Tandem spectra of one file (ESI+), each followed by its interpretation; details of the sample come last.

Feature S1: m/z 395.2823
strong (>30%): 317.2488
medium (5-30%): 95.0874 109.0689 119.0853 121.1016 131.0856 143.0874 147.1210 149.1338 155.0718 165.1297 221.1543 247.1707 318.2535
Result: Best ion formula, uncertain: C23H39O5+. Retention time: 592 s.
Ranked candidates for C23H38O5 [M+H]+: 0.27 Gemeprost, CCCCC(C)(C)C(O)C=CC1C(O)CC(=O)C1CCCCC=CC(=O)OC; 0.08 sibogin B, COC1CCC(C)(OC(C)=O)C2OC(CC1(C)O)C1C(C)=CCC(C(C)C)C12; 0.03 CC(=O)OCC=C(C)CCC1OC1(CO)CCCC(C)C(=O)C=C(C)C(C)C; 0.62 something else
Annotated peaks: 317.2488 = C21H33O2+ (loss of C2H6O3); 247.1707 = C16H23O2+; 221.1543 = C14H21O2+; 155.0718 = C8H11O3+; 149.1338 = C11H17+; 143.0874 = C11H11+; 131.0856 = C10H11+; 121.1016 = C9H13+; 119.0853 = C9H11+; 95.0874 = C7H11+

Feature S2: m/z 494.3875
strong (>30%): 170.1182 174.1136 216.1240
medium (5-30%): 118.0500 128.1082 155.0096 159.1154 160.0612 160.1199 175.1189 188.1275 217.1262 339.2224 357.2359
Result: Best ion formula, uncertain: C29H52NO5+. Retention time: 624 s.
Annotated peaks: 216.1240 = C10H18NO4+; 188.1275 = C9H18NO3+; 174.1136 = C8H16NO3+; 170.1182 = C9H16NO2+; 160.0612 = C6H10NO4+; 128.1082 = C7H14NO+; 118.0500 = C4H8NO3+

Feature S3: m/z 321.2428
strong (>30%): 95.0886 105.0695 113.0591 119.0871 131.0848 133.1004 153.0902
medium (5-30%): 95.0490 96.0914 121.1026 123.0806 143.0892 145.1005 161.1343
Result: Best ion formula, uncertain: C20H33O3+. Retention time: 628 s.
Annotated peaks: 161.1343 = C12H17+; 153.0902 = C9H13O2+; 145.1005 = C11H13+; 133.1004 = C10H13+; 131.0848 = C10H11+; 123.0806 = C8H11O+; 121.1026 = C9H13+; 119.0871 = C9H11+; 113.0591 = C6H9O2+; 105.0695 = C8H9+; 95.0490 = C6H7O+

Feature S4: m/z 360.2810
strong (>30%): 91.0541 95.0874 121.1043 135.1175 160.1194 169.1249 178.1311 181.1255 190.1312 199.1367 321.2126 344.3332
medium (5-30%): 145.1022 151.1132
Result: Low-mass fragments fit 145.1022 C11H13+, 135.1175 C10H15+. Retention time: 632 s.

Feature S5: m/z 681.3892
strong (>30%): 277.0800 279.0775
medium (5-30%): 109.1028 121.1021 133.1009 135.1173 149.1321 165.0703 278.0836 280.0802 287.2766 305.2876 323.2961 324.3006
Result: Best ion formula, uncertain: C36H57O12+. Retention time: 634 s.
Annotated peaks: 323.2961 = C21H39O2+; 305.2876 = C21H37O+; 287.2766 = C21H35+; 277.0800 = C7H17O11+; 165.0703 = C13H9+; 149.1321 = C11H17+; 135.1173 = C10H15+; 133.1009 = C10H13+; 121.1021 = C9H13+; 109.1028 = C8H13+

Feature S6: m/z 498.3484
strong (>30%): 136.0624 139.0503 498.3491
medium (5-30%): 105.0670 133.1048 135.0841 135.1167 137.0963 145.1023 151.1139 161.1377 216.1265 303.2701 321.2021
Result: Low-mass fragments fit 145.1023 C11H13+. Retention time: 634 s.

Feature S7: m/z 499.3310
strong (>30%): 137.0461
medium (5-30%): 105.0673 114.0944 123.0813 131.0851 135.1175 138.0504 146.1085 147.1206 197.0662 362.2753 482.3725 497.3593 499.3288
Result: Low-mass fragments fit 135.1175 C10H15+. Retention time: 645 s.

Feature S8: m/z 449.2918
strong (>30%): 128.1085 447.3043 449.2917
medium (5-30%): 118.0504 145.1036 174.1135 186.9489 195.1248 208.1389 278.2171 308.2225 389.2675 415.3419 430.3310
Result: Mass differences fit C2H4O2 to 389.2675. Low-mass fragments fit 128.1085 C7H14NO+, 118.0504 C4H8NO3+. Retention time: 659 s.

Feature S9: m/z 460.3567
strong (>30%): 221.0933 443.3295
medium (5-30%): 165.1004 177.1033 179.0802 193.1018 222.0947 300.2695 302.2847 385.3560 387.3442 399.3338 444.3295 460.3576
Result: Best ion formula, uncertain: C27H46N3O3+. Retention time: 665 s.
Annotated peaks: 460.3576 = C27H46N3O3+ (precursor); 443.3295 = C27H43N2O3+ (loss of NH3); 385.3560 = C26H45N2+ (loss of CHNO3); 302.2847 = C21H36N+; 300.2695 = C21H34N+; 221.0933 = C11H13N2O3+; 193.1018 = C15H13+; 177.1033 = C10H13N2O+

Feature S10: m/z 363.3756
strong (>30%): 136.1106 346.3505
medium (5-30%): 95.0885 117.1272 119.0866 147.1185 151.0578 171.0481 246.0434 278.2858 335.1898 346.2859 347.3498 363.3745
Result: Best ion formula, uncertain: C24H47N2+. Retention time: 666 s.
Annotated peaks: 363.3745 = C24H47N2+ (precursor); 346.3505 = C24H44N+ (loss of NH3); 278.2858 = C19H36N+ (loss of C5H11N); 147.1185 = C11H15+; 119.0866 = C9H11+

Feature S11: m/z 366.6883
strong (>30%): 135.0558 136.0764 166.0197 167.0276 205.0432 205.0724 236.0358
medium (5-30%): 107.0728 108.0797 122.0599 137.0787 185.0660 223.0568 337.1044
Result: Unassigned. Retention time: 675 s.

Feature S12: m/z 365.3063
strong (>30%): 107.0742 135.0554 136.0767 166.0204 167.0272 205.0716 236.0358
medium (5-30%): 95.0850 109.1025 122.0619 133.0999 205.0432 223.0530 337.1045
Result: Composition C23H41O3+; not identified further. A better scan would help confirm this. Some main peaks are unassigned, so the spectrum may be mixed. Retention time: 679 s.

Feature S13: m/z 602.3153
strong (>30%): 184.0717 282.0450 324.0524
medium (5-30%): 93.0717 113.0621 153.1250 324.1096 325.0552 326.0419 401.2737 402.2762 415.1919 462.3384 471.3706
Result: Low-mass fragments fit 93.0717 C7H9+. Formula candidates: C31H49NNaO7S+ 0.11. Retention time: 696 s.

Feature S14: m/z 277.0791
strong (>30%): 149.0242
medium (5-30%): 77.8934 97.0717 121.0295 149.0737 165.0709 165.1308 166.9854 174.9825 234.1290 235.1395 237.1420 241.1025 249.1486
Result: Mass differences fit HCl to 241.1025. Formula candidates: C11H18ClN2O2S+ 0.08. Retention time: 713 s.

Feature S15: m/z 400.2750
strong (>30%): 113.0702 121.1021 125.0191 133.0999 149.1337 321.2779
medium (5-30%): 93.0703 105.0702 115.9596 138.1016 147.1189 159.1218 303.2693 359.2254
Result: Low-mass fragments fit 149.1337 C11H17+, 121.1021 C9H13+, 105.0702 C8H9+, 93.0703 C7H9+. Retention time: 721 s.

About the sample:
Organisms in the study include: Homo sapiens, Rattus norvegicus
Instrument: maXis
Preparation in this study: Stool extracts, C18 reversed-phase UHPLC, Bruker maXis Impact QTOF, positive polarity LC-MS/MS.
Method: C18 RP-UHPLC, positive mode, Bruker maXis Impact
Material: stool
Data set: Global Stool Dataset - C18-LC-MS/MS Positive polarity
